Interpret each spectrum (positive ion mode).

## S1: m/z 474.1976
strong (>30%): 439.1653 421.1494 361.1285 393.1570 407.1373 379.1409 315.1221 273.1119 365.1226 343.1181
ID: Ion formula C21H32NO11+; adduct and structure open. Retention 4.9 min.
Peak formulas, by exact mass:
- 421.1494 C21H25O9+ (2 H2O + NH3 lost)
- 365.1226 C18H21O8+
- 361.1285 C19H21O7+
- 343.1181 C19H19O6+
- 315.1221 C18H19O5+

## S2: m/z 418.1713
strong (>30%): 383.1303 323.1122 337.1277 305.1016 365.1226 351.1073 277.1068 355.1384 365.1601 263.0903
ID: C18H28NO10+; most likely C18H24O10 as [M+NH4]+. No structure assigned. Retention 5.0 min.
Peak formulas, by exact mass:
- 365.1226 C18H21O8+ (2 H2O + NH3 lost)
- 355.1384 C17H23O8+ (CH5NO2 lost)
- 351.1073 C17H19O8+ (CH9NO2 lost)
- 337.1277 C17H21O7+ (CH7NO3 lost)
- 323.1122 C16H19O7+ (C2H9NO3 lost)
- 305.1016 C16H17O6+
- 277.1068 C15H17O5+

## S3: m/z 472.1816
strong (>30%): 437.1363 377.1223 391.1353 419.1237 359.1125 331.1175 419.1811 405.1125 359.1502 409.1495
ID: C21H30NO11+; most likely C21H26O11 as [M+NH4]+. No structure assigned. Retention 5.0 min.
Peak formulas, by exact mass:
- 409.1495 C20H25O9+ (CH5NO2 lost)
- 377.1223 C19H21O8+ (C2H9NO3 lost)
- 359.1502 C20H23O6+
- 359.1125 C19H19O7+
- 331.1175 C18H19O6+

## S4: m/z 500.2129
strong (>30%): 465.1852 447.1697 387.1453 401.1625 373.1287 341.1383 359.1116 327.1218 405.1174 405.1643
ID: Tentative composition C23H34NO11+. Retention 5.0 min.
Peak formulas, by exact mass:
- 405.1643 C17H27NO10+•
- 405.1174 C20H21O9+ (C3H13NO2 lost)
- 387.1453 C21H23O7+
- 373.1287 C20H21O7+
- 341.1383 C20H21O5+

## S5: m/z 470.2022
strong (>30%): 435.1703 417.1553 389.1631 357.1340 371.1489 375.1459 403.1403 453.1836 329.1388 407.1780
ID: Ion formula C22H32NO10+; adduct and structure open. Retention 5.1 min.
Peak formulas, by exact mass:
- 417.1553 C22H25O8+ (2 H2O + NH3 lost)
- 407.1780 C17H29NO10+•
- 403.1403 C21H23O8+ (CH9NO2 lost)
- 371.1489 C21H23O6+ (CH9NO4 lost)
- 357.1340 C20H21O6+
- 329.1388 C19H21O5+

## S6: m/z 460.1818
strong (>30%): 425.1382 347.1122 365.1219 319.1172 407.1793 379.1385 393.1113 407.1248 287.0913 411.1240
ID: Ion formula C20H30NO11+; adduct and structure open. Retention 5.1 min.
Peak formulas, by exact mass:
- 407.1793 C17H29NO10+•
- 379.1385 C19H23O8+ (CH7NO3 lost)
- 365.1219 C18H21O8+ (C2H9NO3 lost)
- 347.1122 C18H19O7+
- 319.1172 C17H19O6+

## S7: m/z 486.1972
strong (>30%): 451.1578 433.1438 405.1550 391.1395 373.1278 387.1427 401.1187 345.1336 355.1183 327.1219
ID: Ion formula C22H32NO11+; adduct and structure open. Retention 5.1 min.
Peak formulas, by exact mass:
- 405.1550 C21H25O8+ (CH7NO3 lost)
- 391.1395 C20H23O8+ (C2H9NO3 lost)
- 387.1427 C21H23O7+ (CH9NO4 lost)
- 373.1278 C20H21O7+
- 355.1183 C20H19O6+
- 345.1336 C19H21O6+
- 327.1219 C19H19O5+

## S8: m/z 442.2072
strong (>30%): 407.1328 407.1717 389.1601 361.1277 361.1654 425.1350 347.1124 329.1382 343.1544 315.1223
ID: Ion formula C21H32NO9+; adduct and structure open. Retention 5.2 min.
Peak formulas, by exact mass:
- 407.1717 C21H27O8+ (H2O + NH3 lost)
- 389.1601 C21H25O7+ (2 H2O + NH3 lost)
- 361.1654 C20H25O6+ (CH7NO3 lost)
- 361.1277 C19H21O7+ (C2H11NO2 lost)
- 347.1124 C18H19O7+ (C3H13NO2 lost)
- 343.1544 C20H23O5+ (CH9NO4 lost)
- 329.1382 C19H21O5+
- 315.1223 C18H19O5+

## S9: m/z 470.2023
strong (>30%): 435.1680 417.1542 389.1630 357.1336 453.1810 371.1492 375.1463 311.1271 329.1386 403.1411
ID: Ion formula C22H32NO10+; adduct and structure open. Retention 5.2 min.

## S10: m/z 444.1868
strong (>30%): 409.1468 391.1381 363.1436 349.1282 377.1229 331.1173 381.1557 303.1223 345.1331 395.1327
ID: C20H30NO10+; most likely C20H26O10 as [M+NH4]+. No structure assigned. Retention 5.2 min.
Peak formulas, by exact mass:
- 395.1327 C19H23O9+ (CH7NO lost)
- 391.1381 C20H23O8+ (2 H2O + NH3 lost)
- 381.1557 C19H25O8+ (CH5NO2 lost)
- 377.1229 C19H21O8+ (CH9NO2 lost)
- 363.1436 C19H23O7+ (CH7NO3 lost)
- 349.1282 C18H21O7+ (C2H9NO3 lost)
- 345.1331 C19H21O6+ (CH9NO4 lost)
- 331.1173 C18H19O6+
- 303.1223 C17H19O5+

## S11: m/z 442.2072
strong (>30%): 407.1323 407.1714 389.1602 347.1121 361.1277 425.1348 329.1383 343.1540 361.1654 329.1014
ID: Ion formula C21H32NO9+; adduct and structure open. Retention 5.3 min.
Peak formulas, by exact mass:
- 407.1714 C21H27O8+ (H2O + NH3 lost)
- 389.1602 C21H25O7+ (2 H2O + NH3 lost)
- 361.1654 C20H25O6+ (CH7NO3 lost)
- 361.1277 C19H21O7+ (C2H11NO2 lost)
- 347.1121 C18H19O7+ (C3H13NO2 lost)
- 343.1540 C20H23O5+ (CH9NO4 lost)
- 329.1383 C19H21O5+
- 329.1014 C18H17O6+

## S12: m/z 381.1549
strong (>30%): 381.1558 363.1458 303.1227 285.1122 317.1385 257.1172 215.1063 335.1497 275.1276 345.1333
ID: C19H25O8+; most likely C19H24O8 as [M+H]+. No structure assigned. Retention 5.3 min.
Peak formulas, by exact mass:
- 381.1558 precursor
- 345.1333 C19H21O6+ (2 H2O lost)
- 335.1497 C18H23O6+ (CH2O2 lost)
- 317.1385 C18H21O5+ (CH2O2 + H2O lost)
- 303.1227 C17H19O5+ (C2H6O3 lost)
- 285.1122 C17H17O4+ (C2H8O4 lost)
- 275.1276 C16H19O4+
- 257.1172 C16H17O3+
- 215.1063 C14H15O2+

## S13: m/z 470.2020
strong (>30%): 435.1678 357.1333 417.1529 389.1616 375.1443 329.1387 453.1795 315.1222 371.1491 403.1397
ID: C22H32NO10+; most likely C22H28O10 as [M+NH4]+. No structure assigned. Retention 5.3 min.

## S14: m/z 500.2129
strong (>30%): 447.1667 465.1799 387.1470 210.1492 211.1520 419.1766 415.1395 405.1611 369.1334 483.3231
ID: Ion formula C23H34NO11+; adduct and structure open. Retention 5.3 min.

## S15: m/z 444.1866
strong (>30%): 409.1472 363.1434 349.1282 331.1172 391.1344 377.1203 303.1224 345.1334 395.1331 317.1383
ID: Ion formula C20H30NO10+; adduct and structure open. Retention 5.3 min.
Peak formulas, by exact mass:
- 395.1331 C19H23O9+ (CH7NO lost)
- 363.1434 C19H23O7+ (CH7NO3 lost)
- 349.1282 C18H21O7+ (C2H9NO3 lost)
- 345.1334 C19H21O6+ (CH9NO4 lost)
- 331.1172 C18H19O6+
- 317.1383 C18H21O5+
- 303.1224 C17H19O5+

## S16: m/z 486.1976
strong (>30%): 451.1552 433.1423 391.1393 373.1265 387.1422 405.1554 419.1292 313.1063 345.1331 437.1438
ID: Ion formula C22H32NO11+; adduct and structure open. This scan alone may not settle the call. Retention 5.3 min.
Peak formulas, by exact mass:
- 437.1438 C21H25O10+ (CH7NO lost)
- 405.1554 C21H25O8+ (CH7NO3 lost)
- 391.1393 C20H23O8+ (C2H9NO3 lost)
- 387.1422 C21H23O7+ (CH9NO4 lost)
- 373.1265 C20H21O7+
- 345.1331 C19H21O6+

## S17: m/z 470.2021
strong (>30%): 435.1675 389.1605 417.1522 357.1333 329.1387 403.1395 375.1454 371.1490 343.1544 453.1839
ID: C22H32NO10+; most likely C22H28O10 as [M+NH4]+. No structure assigned. Retention 5.4 min.
Peak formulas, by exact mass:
- 403.1395 C21H23O8+ (CH9NO2 lost)
- 389.1605 C21H25O7+ (CH7NO3 lost)
- 375.1454 C20H23O7+ (C2H9NO3 lost)
- 371.1490 C21H23O6+ (CH9NO4 lost)
- 357.1333 C20H21O6+
- 343.1544 C20H23O5+
- 329.1387 C19H21O5+

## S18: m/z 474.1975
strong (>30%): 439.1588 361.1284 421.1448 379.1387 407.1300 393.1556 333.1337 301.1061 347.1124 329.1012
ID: C21H32NO11+; most likely C21H28O11 as [M+NH4]+. No structure assigned. Retention 5.4 min.
Peak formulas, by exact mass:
- 439.1588 C21H27O10+ (H2O + NH3 lost)
- 393.1556 C20H25O8+ (CH7NO3 lost)
- 379.1387 C19H23O8+ (C2H9NO3 lost)
- 361.1284 C19H21O7+
- 347.1124 C18H19O7+
- 333.1337 C18H21O6+
- 329.1012 C18H17O6+

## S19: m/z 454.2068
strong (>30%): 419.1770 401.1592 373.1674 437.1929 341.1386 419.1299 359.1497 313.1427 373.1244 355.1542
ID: Tentative composition C22H32NO9+. Another ion of the same compound would help confirm this. Retention 5.4 min.

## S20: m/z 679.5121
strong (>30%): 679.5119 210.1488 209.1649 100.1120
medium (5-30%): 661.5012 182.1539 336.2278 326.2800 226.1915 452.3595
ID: [M+H]+ of C36H66N6O6; a weak lead is O=C1CCCCC(=O)NCCCCCCNC(=O)CCCCC(=O)NCCCCCCNC(=O)CCCCC(=O)NCCCCCCN1 or something close to it. Likely class: Lactams. Retention 5.4 min.
Peak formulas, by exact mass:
- 679.5119 precursor
- 661.5012 C36H65N6O5+ (H2O lost)
- 452.3595 C24H46N5O3+
- 336.2278 C18H30N3O3+
- 326.2800 C18H36N3O2+
- 226.1915 C12H24N3O+
- 210.1488 C12H20NO2+
- 209.1649 C12H21N2O+
- 182.1539 C11H20NO+
- 100.1120 C6H14N+
Ranked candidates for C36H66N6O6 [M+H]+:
- O=C1CCCCC(=O)NCCCCCCNC(=O)CCCCC(=O)NCCCCCCNC(=O)CCCCC(=O)NCCCCCCN1 (35%)
- none of these (65%)

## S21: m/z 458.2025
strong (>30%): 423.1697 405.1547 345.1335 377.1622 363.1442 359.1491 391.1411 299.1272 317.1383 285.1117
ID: Ion formula C21H32NO10+; adduct and structure open. Retention 5.4 min.
Peak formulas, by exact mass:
- 405.1547 C21H25O8+ (2 H2O + NH3 lost)
- 363.1442 C19H23O7+ (C2H9NO3 lost)
- 359.1491 C20H23O6+ (CH9NO4 lost)
- 345.1335 C19H21O6+
- 317.1383 C18H21O5+
- 299.1272 C18H19O4+

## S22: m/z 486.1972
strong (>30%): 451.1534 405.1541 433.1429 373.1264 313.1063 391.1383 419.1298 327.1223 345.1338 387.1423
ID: Ion formula C22H32NO11+; adduct and structure open. Retention 5.4 min.
Peak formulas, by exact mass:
- 405.1541 C21H25O8+ (CH7NO3 lost)
- 391.1383 C20H23O8+ (C2H9NO3 lost)
- 387.1423 C21H23O7+ (CH9NO4 lost)
- 345.1338 C19H21O6+
- 327.1223 C19H19O5+

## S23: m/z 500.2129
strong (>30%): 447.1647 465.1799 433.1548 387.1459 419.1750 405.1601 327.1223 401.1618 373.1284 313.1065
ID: Tentative composition C23H34NO11+. Retention 5.4 min.

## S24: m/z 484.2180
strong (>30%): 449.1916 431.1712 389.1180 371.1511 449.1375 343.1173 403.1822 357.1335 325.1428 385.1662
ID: Ion formula C23H34NO10+; adduct and structure open. Retention 5.5 min.

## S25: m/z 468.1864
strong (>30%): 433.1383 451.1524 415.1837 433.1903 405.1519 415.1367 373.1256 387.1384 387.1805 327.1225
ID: Tentative composition C22H30NO10+. Retention 5.5 min.
Peak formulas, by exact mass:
- 415.1837 C19H29NO9+•
- 327.1225 C19H19O5+

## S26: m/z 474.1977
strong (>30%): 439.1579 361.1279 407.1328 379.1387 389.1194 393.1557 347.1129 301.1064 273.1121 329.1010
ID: C21H32NO11+; most likely C21H28O11 as [M+NH4]+. No structure assigned. Retention 5.5 min.
Peak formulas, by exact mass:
- 407.1328 C20H23O9+ (CH9NO2 lost)
- 393.1557 C20H25O8+ (CH7NO3 lost)
- 379.1387 C19H23O8+ (C2H9NO3 lost)
- 361.1279 C19H21O7+
- 347.1129 C18H19O7+
- 329.1010 C18H17O6+

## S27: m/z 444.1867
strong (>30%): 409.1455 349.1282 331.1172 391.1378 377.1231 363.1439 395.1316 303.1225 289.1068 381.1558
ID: C20H30NO10+; most likely C20H26O10 as [M+NH4]+. No structure assigned. Retention 5.5 min.
Peak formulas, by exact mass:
- 391.1378 C20H23O8+ (2 H2O + NH3 lost)
- 381.1558 C19H25O8+ (CH5NO2 lost)
- 377.1231 C19H21O8+ (CH9NO2 lost)
- 363.1439 C19H23O7+ (CH7NO3 lost)
- 349.1282 C18H21O7+ (C2H9NO3 lost)
- 331.1172 C18H19O6+
- 303.1225 C17H19O5+

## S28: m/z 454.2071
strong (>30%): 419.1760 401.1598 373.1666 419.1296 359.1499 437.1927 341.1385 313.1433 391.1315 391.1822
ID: Tentative composition C22H32NO9+. Another ion of the same compound would help confirm this. Retention 5.5 min.

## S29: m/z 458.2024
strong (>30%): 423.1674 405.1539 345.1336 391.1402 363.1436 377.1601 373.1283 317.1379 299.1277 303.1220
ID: C21H32NO10+; most likely C21H28O10 as [M+NH4]+. No structure assigned. Retention 5.5 min.
Peak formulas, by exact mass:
- 405.1539 C21H25O8+ (2 H2O + NH3 lost)
- 391.1402 C20H23O8+ (CH9NO2 lost)
- 377.1601 C20H25O7+ (CH7NO3 lost)
- 373.1283 C20H21O7+ (CH11NO3 lost)
- 363.1436 C19H23O7+ (C2H9NO3 lost)
- 345.1336 C19H21O6+
- 317.1379 C18H21O5+
- 299.1277 C18H19O4+

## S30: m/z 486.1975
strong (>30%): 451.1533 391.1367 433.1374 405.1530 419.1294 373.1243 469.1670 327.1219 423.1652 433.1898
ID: Ion formula C22H32NO11+; adduct and structure open. This scan alone may not settle the call. Retention 5.5 min.

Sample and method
Source given for the study: environmental samples
MS platform: Q Exactive
Preparation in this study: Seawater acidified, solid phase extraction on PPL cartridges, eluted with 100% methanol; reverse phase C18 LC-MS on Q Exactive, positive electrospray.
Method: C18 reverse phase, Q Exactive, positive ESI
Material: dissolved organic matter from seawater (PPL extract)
Extract: solid phase extraction (PPL), methanol
Project: Lab ETNP 2017 and 2018
Accession: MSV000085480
